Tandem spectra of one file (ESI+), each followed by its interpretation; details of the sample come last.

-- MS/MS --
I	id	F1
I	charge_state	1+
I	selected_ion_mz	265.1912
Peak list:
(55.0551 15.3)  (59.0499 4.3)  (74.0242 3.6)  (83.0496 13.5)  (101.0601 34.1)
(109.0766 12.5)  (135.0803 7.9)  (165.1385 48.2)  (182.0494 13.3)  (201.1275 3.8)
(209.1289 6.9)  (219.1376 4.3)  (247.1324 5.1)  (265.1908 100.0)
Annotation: Best ion formula, uncertain: C15H25N2O2+. (p = 0.63). It comes off at 178 s.
Assigned peaks: m/z 55.0551 C4H7+; m/z 59.0499 C3H7O+; m/z 74.0242 C2H4NO2+ loss of C13H21N; m/z 83.0496 C5H7O+ loss of C10H18N2O; m/z 101.0601 C5H9O2+ loss of C10H16N2; m/z 109.0766 C6H9N2+ loss of C9H16O2; m/z 135.0803 C9H11O+ loss of C6H14N2O; m/z 165.1385 C10H17N2+ loss of C5H8O2; m/z 201.1275 C14H17O+ loss of CH8N2O; m/z 209.1289 C11H17N2O2+ loss of C4H8; m/z 219.1376 C14H19O2+ loss of CH6N2; m/z 265.1908 precursor

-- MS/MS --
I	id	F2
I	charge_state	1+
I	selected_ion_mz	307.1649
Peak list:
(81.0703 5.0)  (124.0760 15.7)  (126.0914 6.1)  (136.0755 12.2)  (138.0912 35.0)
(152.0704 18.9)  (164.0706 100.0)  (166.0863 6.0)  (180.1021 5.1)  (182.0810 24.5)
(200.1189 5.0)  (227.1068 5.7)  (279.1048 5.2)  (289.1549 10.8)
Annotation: Best ion formula, uncertain: C16H23N2O4+. This scan alone may not settle the call. (p = 0.70). It comes off at 181 s.
Assigned peaks: m/z 81.0703 C6H9+; m/z 124.0760 C7H10NO+ loss of C9H13NO3; m/z 126.0914 C7H12NO+ loss of C9H11NO3; m/z 136.0755 C8H10NO+ loss of C8H13NO3; m/z 138.0912 C8H12NO+ loss of C8H11NO3; m/z 152.0704 C8H10NO2+ loss of C8H13NO2; m/z 164.0706 C9H10NO2+ loss of C7H13NO2; m/z 166.0863 C9H12NO2+ loss of C7H11NO2; m/z 180.1021 C10H14NO2+ loss of C6H9NO2; m/z 182.0810 C9H12NO3+ loss of C7H11NO; m/z 227.1068 C15H15O2+ loss of CH8N2O2; m/z 289.1549 C16H21N2O3+ loss of H2O

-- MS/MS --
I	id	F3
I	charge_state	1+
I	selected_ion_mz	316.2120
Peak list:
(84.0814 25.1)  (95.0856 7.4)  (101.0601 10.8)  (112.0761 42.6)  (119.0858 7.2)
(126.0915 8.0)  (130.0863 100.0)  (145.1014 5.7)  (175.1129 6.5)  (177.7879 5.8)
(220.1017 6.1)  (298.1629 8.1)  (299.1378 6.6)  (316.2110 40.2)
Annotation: Best ion formula, uncertain: C16H30NO5+. (p = 0.82). It comes off at 170 s.
Assigned peaks: m/z 84.0814 C5H10N+; m/z 95.0856 C7H11+; m/z 101.0601 C5H9O2+; m/z 112.0761 C6H10NO+; m/z 119.0858 C9H11+ loss of C7H19NO5; m/z 126.0915 C7H12NO+ loss of C9H18O4; m/z 130.0863 C6H12NO2+ loss of C10H18O3; m/z 145.1014 C11H13+ loss of C5H17NO5; m/z 316.2110 precursor

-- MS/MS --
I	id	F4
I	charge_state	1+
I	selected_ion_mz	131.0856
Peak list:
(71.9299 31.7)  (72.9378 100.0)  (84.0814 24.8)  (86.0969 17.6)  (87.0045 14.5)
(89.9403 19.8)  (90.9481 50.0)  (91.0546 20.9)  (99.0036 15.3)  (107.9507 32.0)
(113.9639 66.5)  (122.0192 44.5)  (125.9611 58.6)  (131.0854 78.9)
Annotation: Small ions: 91.0546 C7H7+. Possible markers: 91.0546 (benzyl or tropylium). It comes off at 178 s.

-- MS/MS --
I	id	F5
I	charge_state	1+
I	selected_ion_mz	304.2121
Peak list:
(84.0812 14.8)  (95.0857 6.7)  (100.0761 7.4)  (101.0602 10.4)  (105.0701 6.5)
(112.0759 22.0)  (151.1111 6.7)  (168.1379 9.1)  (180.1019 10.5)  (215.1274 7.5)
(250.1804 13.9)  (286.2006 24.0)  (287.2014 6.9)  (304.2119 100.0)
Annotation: C15H30NO5+; most likely C15H29NO5 as [M+H]+. No structure assigned. (p = 0.92). It comes off at 161 s.
Assigned peaks: m/z 84.0812 C5H10N+; m/z 95.0857 C7H11+; m/z 100.0761 C5H10NO+; m/z 101.0602 C5H9O2+; m/z 105.0701 C8H9+ loss of C7H21NO5; m/z 112.0759 C6H10NO+ loss of C9H20O4; m/z 151.1111 C10H15O+ loss of C5H15NO4; m/z 168.1379 C10H18NO+ loss of C5H12O4; m/z 215.1274 C11H19O4+ loss of C4H11NO; m/z 250.1804 C15H24NO2+ loss of 3 H2O; m/z 304.2119 precursor

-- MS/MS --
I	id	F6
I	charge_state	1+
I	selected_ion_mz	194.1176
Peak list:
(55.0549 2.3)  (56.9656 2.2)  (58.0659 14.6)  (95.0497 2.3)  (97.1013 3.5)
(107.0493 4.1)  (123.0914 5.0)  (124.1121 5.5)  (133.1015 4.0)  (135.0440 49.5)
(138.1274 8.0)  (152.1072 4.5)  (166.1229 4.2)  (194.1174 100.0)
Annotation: [M]+ of C11H16NO2; best candidate, uncertain: (4-carboxyphenyl)methyl-trimethylazanium, C[N+](C)(C)Cc1ccc(C(=O)O)cc1. (p = 0.53). It comes off at 163 s.
Ranked candidates for C11H16NO2 [M]+: (4-carboxyphenyl)methyl-trimethylazanium, C[N+](C)(C)Cc1ccc(C(=O)O)cc1: 53%; (3-carboxyphenyl)methyl-trimethylazanium, C[N+](C)(C)Cc1cccc(C(=O)O)c1: 6%; other: 41%
Assigned peaks: m/z 55.0549 C4H7+ loss of C7H9NO2; m/z 58.0659 C3H8N+ loss of C8H8O2; m/z 95.0497 C6H7O+ loss of C5H9NO; m/z 97.1013 C7H13+ loss of C4H3NO2; m/z 107.0493 C7H7O+ loss of C4H9NO; m/z 124.1121 C8H14N+ loss of C3H2O2; m/z 133.1015 C10H13+ loss of CH3NO2; m/z 135.0440 C8H7O2+ loss of C3H9N; m/z 138.1274 C9H16N+ loss of C2O2; m/z 152.1072 C9H14NO+ loss of C2H2O; m/z 166.1229 C10H16NO+ loss of CO; m/z 194.1174 precursor

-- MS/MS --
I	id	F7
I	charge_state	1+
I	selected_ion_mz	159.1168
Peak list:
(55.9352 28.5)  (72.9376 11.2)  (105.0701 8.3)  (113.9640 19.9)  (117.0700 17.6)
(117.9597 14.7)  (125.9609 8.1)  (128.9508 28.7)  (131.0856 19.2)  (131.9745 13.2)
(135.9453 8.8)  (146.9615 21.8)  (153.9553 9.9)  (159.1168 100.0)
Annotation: Composition C12H15+; not identified further. This scan alone may not settle the call. It comes off at 177 s.

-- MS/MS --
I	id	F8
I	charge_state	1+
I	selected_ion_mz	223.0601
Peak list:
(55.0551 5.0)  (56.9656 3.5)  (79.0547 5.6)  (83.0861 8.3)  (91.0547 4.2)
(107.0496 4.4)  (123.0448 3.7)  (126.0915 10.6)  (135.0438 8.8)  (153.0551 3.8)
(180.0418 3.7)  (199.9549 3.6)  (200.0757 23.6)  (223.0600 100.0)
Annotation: Best ion formula, uncertain: C11H11O5+. It comes off at 170 s.

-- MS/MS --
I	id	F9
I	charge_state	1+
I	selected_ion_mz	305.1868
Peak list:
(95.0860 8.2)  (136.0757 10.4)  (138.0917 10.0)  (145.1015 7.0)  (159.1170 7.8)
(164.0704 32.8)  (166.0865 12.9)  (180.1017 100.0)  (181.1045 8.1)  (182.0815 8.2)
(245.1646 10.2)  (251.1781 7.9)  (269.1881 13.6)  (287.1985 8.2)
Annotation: Best ion formula, uncertain: C17H25N2O3+. This scan alone may not settle the call. (p = 0.87). It comes off at 177 s.
Assigned peaks: m/z 95.0860 C7H11+; m/z 136.0757 C8H10NO+ loss of C9H15NO2; m/z 138.0917 C8H12NO+ loss of C9H13NO2; m/z 145.1015 C11H13+ loss of C6H12N2O3; m/z 159.1170 C12H15+ loss of C5H10N2O3; m/z 164.0704 C9H10NO2+ loss of C8H15NO; m/z 166.0865 C9H12NO2+ loss of C8H13NO; m/z 180.1017 C10H14NO2+ loss of C7H11NO; m/z 182.0815 C9H12NO3+ loss of C8H13N; m/z 245.1646 C15H21N2O+ loss of C2H4O2

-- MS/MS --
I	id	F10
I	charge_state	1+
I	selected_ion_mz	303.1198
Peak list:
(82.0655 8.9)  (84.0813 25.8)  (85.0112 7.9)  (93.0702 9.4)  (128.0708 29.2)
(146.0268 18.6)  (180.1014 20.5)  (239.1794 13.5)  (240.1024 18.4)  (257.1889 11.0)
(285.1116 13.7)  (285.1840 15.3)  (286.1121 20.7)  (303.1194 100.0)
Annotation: Small ions: 128.0708 C6H10NO2+, 93.0702 C7H9+, 84.0813 C5H10N+, 82.0655 C5H8N+. Possible markers: 84.0813 (lysine or pipecolate immonium). It comes off at 169 s.

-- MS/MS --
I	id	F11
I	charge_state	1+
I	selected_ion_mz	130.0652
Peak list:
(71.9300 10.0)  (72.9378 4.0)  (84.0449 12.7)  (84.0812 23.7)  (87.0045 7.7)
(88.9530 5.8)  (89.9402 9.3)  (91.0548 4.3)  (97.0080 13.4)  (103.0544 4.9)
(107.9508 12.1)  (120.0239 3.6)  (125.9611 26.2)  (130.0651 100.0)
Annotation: Best ion formula, uncertain: C9H8N+. This scan alone may not settle the call. It comes off at 170 s.

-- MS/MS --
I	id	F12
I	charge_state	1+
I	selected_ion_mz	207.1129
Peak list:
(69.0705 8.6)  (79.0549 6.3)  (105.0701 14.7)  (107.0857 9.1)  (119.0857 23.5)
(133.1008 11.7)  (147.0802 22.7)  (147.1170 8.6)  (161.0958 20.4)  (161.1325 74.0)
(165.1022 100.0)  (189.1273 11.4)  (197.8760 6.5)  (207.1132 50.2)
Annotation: Best ion formula, uncertain: C11H15N2O2+. (p = 0.72). It comes off at 172 s.
Assigned peaks: m/z 69.0705 C5H9+ loss of C6H6N2O2; m/z 79.0549 C6H7+ loss of C5H8N2O2; m/z 105.0701 C8H9+ loss of C3H6N2O2; m/z 107.0857 C8H11+ loss of C3H4N2O2; m/z 119.0857 C9H11+ loss of C2H4N2O2; m/z 133.1008 C10H13+ loss of CH2N2O2; m/z 147.0802 C10H11O+ loss of CH4N2O; m/z 165.1022 C9H13N2O+ loss of C2H2O; m/z 207.1132 precursor

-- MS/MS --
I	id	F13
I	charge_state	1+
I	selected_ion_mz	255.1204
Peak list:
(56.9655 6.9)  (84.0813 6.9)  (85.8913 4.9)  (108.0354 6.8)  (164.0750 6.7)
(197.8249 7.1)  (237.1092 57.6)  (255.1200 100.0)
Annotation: Precursor loses H2O to 237.1092. Small ions: 84.0813 C5H10N+. It comes off at 167 s.

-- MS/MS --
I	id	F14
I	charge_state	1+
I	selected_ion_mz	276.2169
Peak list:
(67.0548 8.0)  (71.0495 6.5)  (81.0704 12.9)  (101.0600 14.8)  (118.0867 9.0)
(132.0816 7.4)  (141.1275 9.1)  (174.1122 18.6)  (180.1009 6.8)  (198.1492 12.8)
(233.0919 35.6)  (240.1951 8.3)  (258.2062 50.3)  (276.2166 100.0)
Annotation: C14H30NO4+; most likely C14H29NO4 as [M+H]+. No structure assigned. (p = 0.87). It comes off at 162 s.
Assigned peaks: m/z 67.0548 C5H7+; m/z 71.0495 C4H7O+; m/z 81.0704 C6H9+ loss of C8H21NO4; m/z 101.0600 C5H9O2+ loss of C9H21NO2; m/z 118.0867 C5H12NO2+ loss of C9H18O2; m/z 132.0816 C9H10N+ loss of C5H20O4; m/z 141.1275 C9H17O+ loss of C5H13NO3; m/z 174.1122 C8H16NO3+ loss of C6H14O; m/z 198.1492 C11H20NO2+ loss of C3H10O2; m/z 258.2062 C14H28NO3+ loss of H2O; m/z 276.2166 precursor

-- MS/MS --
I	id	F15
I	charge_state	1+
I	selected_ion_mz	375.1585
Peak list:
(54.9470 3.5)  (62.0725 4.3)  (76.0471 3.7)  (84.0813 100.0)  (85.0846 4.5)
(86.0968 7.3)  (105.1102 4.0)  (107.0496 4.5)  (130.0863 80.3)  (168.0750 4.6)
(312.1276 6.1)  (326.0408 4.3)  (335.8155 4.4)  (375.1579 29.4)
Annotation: Best ion formula, uncertain: C16H27N2O6S+. Another ion of the same compound would help confirm this. (p = 0.62). It comes off at 161 s.
Assigned peaks: m/z 84.0813 C5H10N+; m/z 86.0968 C5H12N+; m/z 107.0496 C7H7O+; m/z 130.0863 C6H12NO2+; m/z 312.1276 C15H22NO4S+ loss of CH5NO2; m/z 375.1579 precursor

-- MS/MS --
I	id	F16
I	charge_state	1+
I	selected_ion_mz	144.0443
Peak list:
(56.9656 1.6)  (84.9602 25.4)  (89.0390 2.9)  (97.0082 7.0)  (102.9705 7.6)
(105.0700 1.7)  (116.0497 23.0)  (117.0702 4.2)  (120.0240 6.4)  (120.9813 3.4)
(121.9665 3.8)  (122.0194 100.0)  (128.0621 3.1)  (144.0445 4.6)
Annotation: Best ion formula, uncertain: C9H6NO+. This scan alone may not settle the call. Much of the strong signal is not assigned to this ion. It comes off at 184 s.

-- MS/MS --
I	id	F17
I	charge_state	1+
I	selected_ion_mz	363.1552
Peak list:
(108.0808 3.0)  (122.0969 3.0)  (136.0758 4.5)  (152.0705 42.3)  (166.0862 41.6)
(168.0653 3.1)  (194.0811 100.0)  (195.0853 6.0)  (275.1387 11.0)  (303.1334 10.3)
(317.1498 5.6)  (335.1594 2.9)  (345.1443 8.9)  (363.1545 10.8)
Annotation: Best ion formula, uncertain: C18H23N2O6+. (p = 0.50). It comes off at 173 s.
Assigned peaks: m/z 136.0758 C8H10NO+; m/z 152.0705 C8H10NO2+; m/z 166.0862 C9H12NO2+ loss of C9H11NO4; m/z 194.0811 C10H12NO3+ loss of C8H11NO3; m/z 275.1387 C15H19N2O3+ loss of C3H4O3; m/z 303.1334 C16H19N2O4+ loss of C2H4O2; m/z 317.1498 C17H21N2O4+ loss of CH2O2; m/z 345.1443 C18H21N2O5+ loss of H2O; m/z 363.1545 precursor

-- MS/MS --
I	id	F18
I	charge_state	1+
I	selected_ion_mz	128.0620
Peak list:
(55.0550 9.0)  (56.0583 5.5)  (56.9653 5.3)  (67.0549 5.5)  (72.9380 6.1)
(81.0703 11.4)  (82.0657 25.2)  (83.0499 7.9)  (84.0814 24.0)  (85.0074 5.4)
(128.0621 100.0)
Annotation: Not annotated. It comes off at 182 s.

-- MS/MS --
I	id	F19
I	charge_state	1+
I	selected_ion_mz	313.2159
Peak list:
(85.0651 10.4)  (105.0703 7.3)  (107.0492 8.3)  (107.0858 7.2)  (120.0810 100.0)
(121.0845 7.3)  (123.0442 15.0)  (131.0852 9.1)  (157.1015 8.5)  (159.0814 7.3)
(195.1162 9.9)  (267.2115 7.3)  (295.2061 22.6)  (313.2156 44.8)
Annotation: Precursor loses H2O to 295.2061. Small ions: 157.1015 C12H13+, 131.0852 C10H11+, 123.0442 C7H7O2+, 120.0810 C8H10N+, 107.0858 C8H11+, 107.0492 C7H7O+, 105.0703 C8H9+, 85.0651 C5H9O+. Possible markers: 120.0810 (phenylalanine immonium). It comes off at 172 s.

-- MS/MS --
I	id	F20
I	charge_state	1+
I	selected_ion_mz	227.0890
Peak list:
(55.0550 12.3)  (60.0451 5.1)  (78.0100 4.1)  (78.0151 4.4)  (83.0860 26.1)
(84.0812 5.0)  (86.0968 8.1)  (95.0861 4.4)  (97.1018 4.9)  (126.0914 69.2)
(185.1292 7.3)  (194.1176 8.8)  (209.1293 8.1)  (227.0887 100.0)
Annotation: Small ions: 95.0861 C7H11+, 84.0812 C5H10N+, 83.0860 C6H11+. It comes off at 163 s.

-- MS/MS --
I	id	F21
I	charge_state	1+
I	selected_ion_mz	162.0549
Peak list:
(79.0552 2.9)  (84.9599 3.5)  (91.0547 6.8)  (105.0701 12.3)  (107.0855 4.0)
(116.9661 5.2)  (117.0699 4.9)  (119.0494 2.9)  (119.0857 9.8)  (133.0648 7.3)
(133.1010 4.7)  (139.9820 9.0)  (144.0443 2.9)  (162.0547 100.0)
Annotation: Best ion formula, uncertain: C9H8NO2+. It comes off at 185 s.

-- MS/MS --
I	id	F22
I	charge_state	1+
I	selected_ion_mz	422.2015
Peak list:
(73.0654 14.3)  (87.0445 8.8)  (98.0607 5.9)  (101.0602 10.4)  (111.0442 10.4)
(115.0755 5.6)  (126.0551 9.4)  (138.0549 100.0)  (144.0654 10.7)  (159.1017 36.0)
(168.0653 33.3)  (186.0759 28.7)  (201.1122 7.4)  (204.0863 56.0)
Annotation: Small ions: 168.0653 C8H10NO3+, 159.1017 C8H15O3+, 144.0654 C6H10NO3+, 138.0549 C7H8NO2+, 126.0551 C6H8NO2+, 115.0755 C6H11O2+, 111.0442 C6H7O2+, 101.0602 C5H9O2+, 87.0445 C4H7O2+, 73.0654 C4H9O+. It comes off at 166 s.

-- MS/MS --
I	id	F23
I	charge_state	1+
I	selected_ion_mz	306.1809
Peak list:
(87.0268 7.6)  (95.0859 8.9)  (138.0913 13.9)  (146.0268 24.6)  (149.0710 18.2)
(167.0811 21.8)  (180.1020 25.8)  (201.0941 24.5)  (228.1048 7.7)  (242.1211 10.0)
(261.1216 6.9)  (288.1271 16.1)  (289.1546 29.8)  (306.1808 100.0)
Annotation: Best ion formula, uncertain: C16H24N3O3+. This scan alone may not settle the call. (p = 0.80). It comes off at 172 s.
Assigned peaks: m/z 95.0859 C7H11+; m/z 138.0913 C8H12NO+ loss of C8H12N2O2; m/z 149.0710 C8H9N2O+ loss of C8H15NO2; m/z 167.0811 C8H11N2O2+ loss of C8H13NO; m/z 180.1020 C10H14NO2+ loss of C6H10N2O; m/z 289.1546 C16H21N2O3+ loss of NH3; m/z 306.1808 precursor

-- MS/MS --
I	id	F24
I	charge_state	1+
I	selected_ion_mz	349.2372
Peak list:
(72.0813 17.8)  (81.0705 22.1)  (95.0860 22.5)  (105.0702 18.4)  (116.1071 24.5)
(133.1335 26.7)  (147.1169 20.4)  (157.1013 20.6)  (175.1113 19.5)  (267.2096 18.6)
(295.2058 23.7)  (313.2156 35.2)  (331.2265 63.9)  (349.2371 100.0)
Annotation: C21H33O4+; most likely C21H32O4 as [M+H]+. No structure assigned. Likely class: Steroids and steroid derivatives. (p = 0.78). It comes off at 160 s.
Ranked candidates for C21H32O4 [M+H]+: Alfadolone, CC12CC(=O)C3C(CCC4CC(O)CCC43C)C1CCC2C(=O)CO: 24%; CC(=O)C1(O)CCC2C3CCC4CC(O)CCC4(C)C3C(=O)CC21C: 22%; CC(=O)C1CCC2C3CCC4CC(O)C(O)CC4(C)C3C(=O)CC12C: 17%; other: 37%
Assigned peaks: m/z 81.0705 C6H9+; m/z 95.0860 C7H11+; m/z 105.0702 C8H9+; m/z 147.1169 C11H15+; m/z 157.1013 C12H13+ loss of C9H20O4; m/z 175.1113 C12H15O+ loss of C9H18O3; m/z 295.2058 C21H27O+ loss of 3 H2O; m/z 313.2156 C21H29O2+ loss of 2 H2O; m/z 331.2265 C21H31O3+ loss of H2O; m/z 349.2371 precursor

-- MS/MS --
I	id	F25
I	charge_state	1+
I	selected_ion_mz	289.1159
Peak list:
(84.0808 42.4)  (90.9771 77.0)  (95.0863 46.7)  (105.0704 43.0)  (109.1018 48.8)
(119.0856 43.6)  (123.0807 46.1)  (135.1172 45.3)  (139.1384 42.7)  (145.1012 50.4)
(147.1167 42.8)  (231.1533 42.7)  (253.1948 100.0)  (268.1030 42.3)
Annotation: Best ion formula, uncertain: C13H18N2NaO4+. (p = 0.46). It comes off at 171 s.
Assigned peaks: m/z 84.0808 C5H10N+; m/z 95.0863 C7H11+ loss of C6H7N2NaO4; m/z 105.0704 C8H9+ loss of C5H9N2NaO4; m/z 109.1018 C8H13+ loss of C5H5N2NaO4; m/z 119.0856 C9H11+ loss of C4H7N2NaO4; m/z 123.0807 C8H11O+ loss of C5H7N2NaO3; m/z 135.1172 C10H15+ loss of C3H3N2NaO4; m/z 145.1012 C11H13+ loss of C2H5N2NaO4; m/z 147.1167 C11H15+ loss of C2H3N2NaO4

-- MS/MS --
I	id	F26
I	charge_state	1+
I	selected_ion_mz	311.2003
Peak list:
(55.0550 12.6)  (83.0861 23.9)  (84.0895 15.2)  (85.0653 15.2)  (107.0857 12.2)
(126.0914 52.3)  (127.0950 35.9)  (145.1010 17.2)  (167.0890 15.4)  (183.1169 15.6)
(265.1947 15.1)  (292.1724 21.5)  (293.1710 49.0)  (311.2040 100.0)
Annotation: Precursor loses CH2O2 to 265.1947. Small ions: 145.1010 C11H13+, 107.0857 C8H11+, 85.0653 C5H9O+, 83.0861 C6H11+. It comes off at 185 s.

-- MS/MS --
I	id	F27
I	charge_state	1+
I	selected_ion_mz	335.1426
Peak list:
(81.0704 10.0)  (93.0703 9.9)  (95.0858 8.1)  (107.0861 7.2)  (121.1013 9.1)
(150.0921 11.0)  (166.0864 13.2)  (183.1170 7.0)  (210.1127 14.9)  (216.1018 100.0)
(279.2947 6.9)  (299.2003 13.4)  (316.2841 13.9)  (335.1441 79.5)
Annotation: Tentative formulas, best first: C17H23N2O3S+, score 0.30. Small ions: 166.0864 C9H12NO2+, 121.1013 C9H13+, 107.0861 C8H11+, 95.0858 C7H11+, 93.0703 C7H9+, 81.0704 C6H9+. It comes off at 175 s.

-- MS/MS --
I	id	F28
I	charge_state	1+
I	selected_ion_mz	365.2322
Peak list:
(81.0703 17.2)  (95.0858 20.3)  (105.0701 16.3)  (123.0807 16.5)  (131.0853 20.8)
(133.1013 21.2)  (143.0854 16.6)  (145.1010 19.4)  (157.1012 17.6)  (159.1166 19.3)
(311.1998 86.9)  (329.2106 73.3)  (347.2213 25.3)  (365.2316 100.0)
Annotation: C21H33O5+; most likely C21H32O5 as [M+H]+. No structure assigned. (p = 0.84). It comes off at 163 s.
Ranked candidates for C21H32O5 [M+H]+: 18-Hydroxy-11-dehydrotetrahydrocorticosterone, CC12CCC(O)CC1CCC1C2C(=O)CC2(CO)C(C(=O)CO)CCC12: 14%; Tetrahydrocortisone, CC12CCC(O)CC1CCC1C2C(=O)CC2(C)C1CCC2(O)C(=O)CO: 8%; Tetrahydroaldosterone, CC12CCC(O)CC1CCC1C2C2CC3(C(O)O2)C(C(=O)CO)CCC13: 4%; other: 74%
Assigned peaks: m/z 81.0703 C6H9+; m/z 95.0858 C7H11+; m/z 105.0701 C8H9+; m/z 123.0807 C8H11O+; m/z 131.0853 C10H11+; m/z 133.1013 C10H13+; m/z 143.0854 C11H11+; m/z 145.1010 C11H13+; m/z 157.1012 C12H13+; m/z 159.1166 C12H15+; m/z 329.2106 C21H29O3+ loss of 2 H2O; m/z 347.2213 C21H31O4+ loss of H2O; m/z 365.2316 precursor

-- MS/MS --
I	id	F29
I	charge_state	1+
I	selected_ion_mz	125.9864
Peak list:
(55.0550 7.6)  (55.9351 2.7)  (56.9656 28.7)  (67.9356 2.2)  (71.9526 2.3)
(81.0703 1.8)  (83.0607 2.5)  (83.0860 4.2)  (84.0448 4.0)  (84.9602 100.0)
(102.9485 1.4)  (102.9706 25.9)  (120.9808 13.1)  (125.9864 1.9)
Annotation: Likely calcium adduct ion: CaC3H4NO2+. (p = 0.65). It comes off at 161 s.

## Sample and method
Source: Rattus norvegicus
Instrument: Q Exactive
Preparation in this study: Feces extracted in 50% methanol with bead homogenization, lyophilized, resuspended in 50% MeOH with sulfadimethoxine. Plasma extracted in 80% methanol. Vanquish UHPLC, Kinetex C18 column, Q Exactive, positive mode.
Extract: methanol-water methanol-water (1:1)
Method: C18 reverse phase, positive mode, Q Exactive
Strain: Sprague Dawley
Time: time point 3
Material: feces
Latitude and longitude as deposited: 42.06 N, 87.67 W
Treatment: prebiotic diet (GOS and polydextrose)
Sleep: ad libitum
Project: ONR Primary - Stool and Plasma
